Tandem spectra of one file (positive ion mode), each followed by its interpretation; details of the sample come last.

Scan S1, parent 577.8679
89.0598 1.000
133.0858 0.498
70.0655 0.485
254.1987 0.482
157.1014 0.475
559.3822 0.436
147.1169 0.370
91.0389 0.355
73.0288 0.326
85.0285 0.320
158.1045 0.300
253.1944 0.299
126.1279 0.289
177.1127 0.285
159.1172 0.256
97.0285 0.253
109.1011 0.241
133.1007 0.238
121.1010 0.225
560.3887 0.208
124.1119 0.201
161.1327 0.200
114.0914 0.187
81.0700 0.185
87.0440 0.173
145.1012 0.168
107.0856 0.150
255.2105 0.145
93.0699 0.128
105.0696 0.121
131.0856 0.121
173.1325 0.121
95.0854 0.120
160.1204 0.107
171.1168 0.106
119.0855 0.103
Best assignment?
Fragments with one fitting formula: 157.1014 C12H13+, 147.1169 C11H15+, 133.0858 C6H13O3+, 89.0598 C4H9O2+, 70.0655 C4H8N+. Commonly read as 133.0858 (polyethylene glycol unit), 89.0598 (polyethylene glycol unit), 70.0655 (proline immonium), though other structures fit. No confident formula. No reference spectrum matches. Retention time: 2.7 min.

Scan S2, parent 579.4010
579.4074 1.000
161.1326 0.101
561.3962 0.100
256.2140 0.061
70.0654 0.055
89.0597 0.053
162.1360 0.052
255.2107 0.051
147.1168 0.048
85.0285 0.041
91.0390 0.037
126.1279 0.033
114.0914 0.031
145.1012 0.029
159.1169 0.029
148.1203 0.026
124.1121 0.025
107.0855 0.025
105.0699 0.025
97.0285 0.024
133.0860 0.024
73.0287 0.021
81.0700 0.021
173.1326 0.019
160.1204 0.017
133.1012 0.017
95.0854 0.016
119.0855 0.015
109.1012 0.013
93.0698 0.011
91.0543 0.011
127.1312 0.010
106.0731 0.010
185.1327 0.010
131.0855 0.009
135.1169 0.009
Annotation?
Fragments with one fitting formula: 161.1326 C12H17+, 147.1168 C11H15+, 89.0597 C4H9O2+, 85.0285 C4H5O2+, 70.0654 C4H8N+. Commonly read as 89.0597 (polyethylene glycol unit), 70.0654 (proline immonium), though other structures fit. No confident formula. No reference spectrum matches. Retention time: 2.8 min.

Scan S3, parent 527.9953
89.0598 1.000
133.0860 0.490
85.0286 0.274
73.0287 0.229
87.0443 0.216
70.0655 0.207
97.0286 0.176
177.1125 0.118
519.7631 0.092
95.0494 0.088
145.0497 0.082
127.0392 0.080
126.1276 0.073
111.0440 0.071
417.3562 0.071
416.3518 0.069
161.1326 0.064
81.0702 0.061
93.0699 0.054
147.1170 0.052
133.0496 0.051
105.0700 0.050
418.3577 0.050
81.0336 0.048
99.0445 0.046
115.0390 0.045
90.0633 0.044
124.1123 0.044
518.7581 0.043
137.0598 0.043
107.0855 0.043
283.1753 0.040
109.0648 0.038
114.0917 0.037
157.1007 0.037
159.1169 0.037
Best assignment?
Fragments with one fitting formula: 133.0860 C6H13O3+, 89.0598 C4H9O2+, 87.0443 C4H7O2+, 85.0286 C4H5O2+, 73.0287 C3H5O2+. Commonly read as 133.0860 (polyethylene glycol unit), 89.0598 (polyethylene glycol unit), though other structures fit. No confident formula. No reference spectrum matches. Retention time: 2.8 min.

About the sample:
The study covers: Homo sapiens, Solanum lycopersicum
Mass spectrometer: Q Exactive
This injection: extract: 70/30 methanol/water, SPE; method: C18-polar chromatography, positive mode, Q Exactive; material: mixture of extracts; group: mixture percent fecal 1_fecal 2_tomato_serum: 20_20_40_20
Dataset: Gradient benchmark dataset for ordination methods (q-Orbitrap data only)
